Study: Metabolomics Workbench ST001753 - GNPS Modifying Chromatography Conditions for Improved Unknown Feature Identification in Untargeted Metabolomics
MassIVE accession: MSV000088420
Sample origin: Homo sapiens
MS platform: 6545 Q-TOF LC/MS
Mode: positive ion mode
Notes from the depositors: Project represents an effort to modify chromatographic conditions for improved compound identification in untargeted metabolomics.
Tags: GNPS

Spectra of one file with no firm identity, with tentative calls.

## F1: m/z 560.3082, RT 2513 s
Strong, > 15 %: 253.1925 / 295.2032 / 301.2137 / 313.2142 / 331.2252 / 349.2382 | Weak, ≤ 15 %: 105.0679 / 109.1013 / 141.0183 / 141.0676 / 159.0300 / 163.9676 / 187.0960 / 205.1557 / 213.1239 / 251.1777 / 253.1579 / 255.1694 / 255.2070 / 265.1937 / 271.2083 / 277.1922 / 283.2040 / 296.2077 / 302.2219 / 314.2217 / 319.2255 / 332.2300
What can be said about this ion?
Likely formula C27H42O11 ([M+NH4]+, ion C27H46NO11+). Confidence 0.88.
Peaks: 349.2382 = C21H33O4+; 331.2252 = C21H31O3+; 319.2255 = C20H31O3+; 301.2137 = C20H29O2+; 295.2032 = C21H27O+; 283.2040 = C20H27O+; 265.1937 = C20H25+; 253.1925 = C19H25+; 253.1579 = C18H21O+; 251.1777 = C19H23+; 187.0960 = C9H15O4+; 141.0183 = C6H5O4+; 109.1013 = C8H13+
Ranked candidates for C27H42O11 [M+NH4]+: CC12CCC(OC3OC(C(=O)O)C(O)C(O)C3O)CC1CCC1C2C(O)CC2(C)C1CCC2(O)C(=O)CO 0.12; Cortolone-3-glucuronide, CC12CC(OC3OC(C(=O)O)C(O)C(O)C3O)CCC1CCC1C2C(=O)CC2(C)C1CCC2(O)C(O)CO 0.09; other 0.79

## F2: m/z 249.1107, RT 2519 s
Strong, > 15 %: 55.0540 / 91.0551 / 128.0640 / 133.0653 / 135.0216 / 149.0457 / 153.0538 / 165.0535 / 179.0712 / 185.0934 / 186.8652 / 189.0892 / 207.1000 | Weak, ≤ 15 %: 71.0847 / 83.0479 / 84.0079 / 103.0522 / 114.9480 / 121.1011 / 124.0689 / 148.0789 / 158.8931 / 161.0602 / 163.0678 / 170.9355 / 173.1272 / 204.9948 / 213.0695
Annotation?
Mass differences fit C2H2O to 207.1000, C2H4O2 to 189.0892, CH2O2 + H2O to 185.0934, C6H10O4 to 103.0522. Low-mass fragments fit 121.1011 C9H13+, 91.0551 C7H7+, 84.0079 C3H2NO2+, 71.0847 C5H11+, 55.0540 C4H7+. Candidate ion formulas, none certain: C14H17O4+ 0.36.

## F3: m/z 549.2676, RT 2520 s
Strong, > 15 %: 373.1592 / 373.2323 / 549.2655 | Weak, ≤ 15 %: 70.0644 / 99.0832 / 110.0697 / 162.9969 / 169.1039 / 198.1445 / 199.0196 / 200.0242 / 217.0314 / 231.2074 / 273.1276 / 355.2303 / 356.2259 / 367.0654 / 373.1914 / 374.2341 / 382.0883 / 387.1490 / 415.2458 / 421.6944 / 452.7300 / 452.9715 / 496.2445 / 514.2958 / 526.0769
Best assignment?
Tentative composition C27H42NaO10+. Confidence 0.84.
Peaks: 549.2655 = C27H42NaO10+ (precursor); 373.2323 = C21H34NaO4+; 373.1592 = C19H26NaO6+; 355.2303 = C16H35O8+; 217.0314 = C6H10NaO7+; 199.0196 = C6H8NaO6+
